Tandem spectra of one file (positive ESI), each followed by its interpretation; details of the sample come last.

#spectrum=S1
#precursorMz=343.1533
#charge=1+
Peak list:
105.0337;71(C7H5O+) 106.0370;7 163.0751;100(C10H11O2+) 164.0785;14
//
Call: Tentatively Di(propylene glycol) dibenzoate, CC(COCC(C)OC(=O)c1ccccc1)OC(=O)c1ccccc1 (C20H22O5, [M+H]+). Class: Benzene and substituted derivatives. Estimated probability 0.61. RT = 321 s.
Candidates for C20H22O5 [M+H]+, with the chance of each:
- Di(propylene glycol) dibenzoate, CC(COCC(C)OC(=O)c1ccccc1)OC(=O)c1ccccc1, p=61%
- 2-(2-benzoyloxypropoxy)propyl benzoate, CC(COC(=O)c1ccccc1)OCC(C)OC(=O)c1ccccc1, p=11%
- 3-(3-benzoyloxypropoxy)propyl benzoate, O=C(OCCCOCCCOC(=O)c1ccccc1)c1ccccc1, p=10%
- 2-(1-benzoyloxypropan-2-yloxy)propyl benzoate, CC(COC(=O)c1ccccc1)OC(C)COC(=O)c1ccccc1, p=9%
- other, p=9%

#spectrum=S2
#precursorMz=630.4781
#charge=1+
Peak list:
85.1017;19(C6H13+) 87.0445;7(C4H7O2+) 89.0602;100(C4H9O2+) 90.0634;4 117.0912;8(C6H13O2+)
133.0859;56 177.1120;19(C8H17O4+) 221.1382;4(C10H21O5+) 243.2314;7(C15H31O2+) 287.2577;5(C17H35O3+)
613.4509;5(C31H65O11+ (loss of NH3))
//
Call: Tentatively CCCCCCCCCCCOCCOCCOCCOCCOCCOCCOCCOCCOCCOCCO or a related isomer (C31H64O11, [M+NH4]+). Estimated probability 0.58. RT = 321 s.
Candidates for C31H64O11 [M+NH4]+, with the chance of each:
- CCCCCCCCCCCOCCOCCOCCOCCOCCOCCOCCOCCOCCOCCO, p=58%
- other, p=42%

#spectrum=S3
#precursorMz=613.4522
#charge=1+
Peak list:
85.1017;17(C6H13+) 87.0445;9(C4H7O2+) 89.0602;100(C4H9O2+) 90.0634;5 117.0911;6(C6H13O2+)
133.0859;52 177.1120;14(C8H17O4+) 227.2003;88(C14H27O2+) 228.2036;8
//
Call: Tentatively CCCCCCCCCCCOCCOCCOCCOCCOCCOCCOCCOCCOCCOCCO or a related isomer (C31H64O11, [M+H]+). Estimated probability 0.58. RT = 321 s.
Candidates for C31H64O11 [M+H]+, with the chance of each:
- CCCCCCCCCCCOCCOCCOCCOCCOCCOCCOCCOCCOCCOCCO, p=58%
- other, p=42%

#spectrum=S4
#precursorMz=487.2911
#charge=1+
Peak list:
83.0860;4(C6H11+) 85.1017;17(C6H13+) 89.0602;100(C4H9O2+) 90.0634;5 97.1016;6(C7H13+)
109.1014;5(C8H13+) 133.0859;56 177.1120;12(C8H17O4+) 239.1486;20(C10H23O6+) 257.2473;4(C16H33O2+)
407.3363;22(C22H47O6+ (loss of SO3)) 408.3394;7
//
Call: Tentatively C12-alkyl-5-ethoxy-sulfate, CCCCCCCCCCCCOCCOCCOCCOCCOCCOS(=O)(=O)O or a related isomer (C22H46O9S, [M+H]+). Class: Organic sulfuric acids and derivatives. Estimated probability 0.61. RT = 322 s.
Candidates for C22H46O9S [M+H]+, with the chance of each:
- C12-alkyl-5-ethoxy-sulfate, CCCCCCCCCCCCOCCOCCOCCOCCOCCOS(=O)(=O)O, p=61%
- other, p=39%

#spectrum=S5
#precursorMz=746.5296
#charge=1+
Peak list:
85.1017;4(C6H13+) 87.0445;5(C4H7O2+) 89.0602;36(C4H9O2+) 133.0859;21 177.1120;6(C8H17O4+)
227.2003;100(C14H27O2+) 228.2036;16
//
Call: Tentatively CCCCCCCCCCCC(=O)OCCOCCOCCOCCOCCOCCOCCOCCOCCOCCOCCOCCO or a related isomer (C36H72O14, [M+NH4]+). Class: Fatty Acyls. Estimated probability 0.70. RT = 321 s.
Candidates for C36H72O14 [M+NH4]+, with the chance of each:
- CCCCCCCCCCCC(=O)OCCOCCOCCOCCOCCOCCOCCOCCOCCOCCOCCOCCO, p=70%
- other, p=30%

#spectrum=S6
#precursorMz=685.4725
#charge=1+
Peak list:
89.0601;18(C4H9O2+) 133.0859;11 227.2002;100(C14H27O2+) 228.2036;17
//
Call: [M+H]+ of C34H68O13; probably CCCCCCCCCCCC(=O)OCCOCCOCCOCCOCCOCCOCCOCCOCCOCCOCCO or a near isomer. Class: Fatty Acyls. Estimated probability 0.73. RT = 322 s.
Candidates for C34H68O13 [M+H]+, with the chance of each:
- CCCCCCCCCCCC(=O)OCCOCCOCCOCCOCCOCCOCCOCCOCCOCCOCCO, p=73%
- other, p=27%

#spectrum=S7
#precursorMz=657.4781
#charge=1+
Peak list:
85.1017;11(C6H13+) 87.0445;7(C4H7O2+) 89.0602;69(C4H9O2+) 117.0912;5(C6H13O2+) 133.0859;36
177.1120;9(C8H17O4+) 227.2002;100(C14H27O2+) 228.2036;9
//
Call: Tentatively CCCCCCCCCCCOCCOCCOCCOCCOCCOCCOCCOCCOCCOCCOCCO or a related isomer (C33H68O12, [M+H]+). Estimated probability 0.63. RT = 321 s.
Candidates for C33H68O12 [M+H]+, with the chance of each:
- CCCCCCCCCCCOCCOCCOCCOCCOCCOCCOCCOCCOCCOCCOCCO, p=63%
- other, p=37%

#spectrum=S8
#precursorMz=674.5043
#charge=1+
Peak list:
85.1017;18(C6H13+) 87.0445;9(C4H7O2+) 89.0602;100(C4H9O2+) 90.0634;4 117.0911;8(C6H13O2+)
133.0859;53 177.1119;18(C8H17O4+) 243.2315;5(C15H31O2+)
//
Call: Tentatively CCCCCCCCCCCOCCOCCOCCOCCOCCOCCOCCOCCOCCOCCOCCO or a related isomer (C33H68O12, [M+NH4]+). Class: Organooxygen compounds. Estimated probability 0.62. RT = 321 s.
Candidates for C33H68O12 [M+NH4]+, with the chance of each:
- CCCCCCCCCCCOCCOCCOCCOCCOCCOCCOCCOCCOCCOCCOCCO, p=62%
- other, p=38%

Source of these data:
Listed for the study as a whole: Homo sapiens, environmental samples
Mass spectrometer: Orbitrap (Q-Exactive)
Study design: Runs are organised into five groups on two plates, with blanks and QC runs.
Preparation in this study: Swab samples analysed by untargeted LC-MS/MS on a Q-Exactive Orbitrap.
This injection: material: swab
